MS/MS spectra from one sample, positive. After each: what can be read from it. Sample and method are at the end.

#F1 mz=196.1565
- above 15% of base peak: 151.0980 [C7H11N4+] 110.0716 [C5H8N3+] 179.0930 138.1028 [C7H12N3+] 179.1295 [C9H15N4+] 113.0824 [C4H9N4+] 155.0928 112.0873 [C5H10N3+] 97.0763 [C5H9N2+] 155.0680 137.0826 [C6H9N4+] 196.1564 [C9H18N5+ (precursor)] 111.0919 [C6H11N2+] 59.0609 [C2H7N2+]
Annotation?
Tentative composition C9H18N5+. (p = 0.88). Retention 513 s.

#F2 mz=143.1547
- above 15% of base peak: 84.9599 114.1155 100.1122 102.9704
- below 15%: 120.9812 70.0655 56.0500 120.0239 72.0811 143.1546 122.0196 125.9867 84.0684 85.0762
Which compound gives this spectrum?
C8H19N2+; most likely C8H18N2 as [M+H]+. No structure assigned. Some main peaks are unassigned, so the spectrum may be mixed. Retention 109 s.

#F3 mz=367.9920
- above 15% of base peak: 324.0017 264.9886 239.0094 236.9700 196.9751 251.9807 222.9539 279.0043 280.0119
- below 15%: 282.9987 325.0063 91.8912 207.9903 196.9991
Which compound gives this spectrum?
Reads as metal adduct ion. (p = 0.78). Retention 111 s.

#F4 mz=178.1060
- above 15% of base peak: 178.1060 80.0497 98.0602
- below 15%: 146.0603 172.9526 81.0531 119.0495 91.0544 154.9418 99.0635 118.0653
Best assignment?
Likely cotinine, CN1C(=O)CCC1c1cccnc1 (C10H12N2O, [M+H]+). Class: Pyridines and derivatives. What was isolated is the M+1 isotope of that ion. (p = 0.75). Retention 53 s.

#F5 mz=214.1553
- above 15% of base peak: 154.1229 [C9H16NO+] 171.1494 [C9H19N2O+] 88.0759 [C4H10NO+]
- below 15%: 100.1123 [C6H14N+] 91.8907 155.1264 109.1014 [C8H13+] 192.9781 137.0967 [C9H13O+] 126.1280 [C8H16N+] 56.0501 [C3H6N+] 155.0341 81.0702 [C6H9+] 97.0650 [C6H9O+]
Identity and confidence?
C10H20N3O2+; most likely C10H19N3O2 as [M+H]+. No structure assigned. (p = 0.86). Retention 178 s.

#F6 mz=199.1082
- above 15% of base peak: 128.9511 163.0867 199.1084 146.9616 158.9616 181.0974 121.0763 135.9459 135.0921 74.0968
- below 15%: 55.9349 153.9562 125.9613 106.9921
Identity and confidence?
Tentative composition C9H15N2O3+. This scan alone may not settle the call. Some main peaks are unassigned, so the spectrum may be mixed. Retention 88 s.

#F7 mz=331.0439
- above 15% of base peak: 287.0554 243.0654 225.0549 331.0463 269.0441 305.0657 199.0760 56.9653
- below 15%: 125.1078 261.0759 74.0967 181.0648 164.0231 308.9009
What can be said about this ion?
Neutral losses: CO2 to 287.0554. Small ions: 125.1078 C7H13N2+, 74.0967 C4H12N+. No formula scored well. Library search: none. Retention 239 s.

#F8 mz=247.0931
- above 15% of base peak: 160.0607 [C6H10NO4+] 132.0659 [C5H10NO3+] 110.0274 124.0874 247.0930 [C9H15N2O6+ (precursor)] 152.0379 114.0553 [C5H8NO2+]
- below 15%: 102.0551 [C4H8NO2+] 134.0275 116.0710 [C5H10NO2+] 86.0603 [C4H8NO+] 88.0397 [C3H6NO2+] 188.0799 92.0167
What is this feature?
Tentative composition C9H15N2O6+. Class: Carboxylic acids and derivatives. (p = 0.81). Retention 172 s.
Chance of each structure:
- O=C(O)CN(CO)CCN(CC(=O)O)CC(=O)O as [M+H-H2O]+: 30%
- C=[N+](CCN(CC(=O)O)CC(=O)O)CC(=O)O as [M]+: 3%
- something else: 67%

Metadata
Source: Rattus norvegicus
Mass spectrometer: Q Exactive
Sex: male
Data set: Nicotine Feeding Response Metabolomics
Keywords: nicotine, untargetted metabolomics
Repository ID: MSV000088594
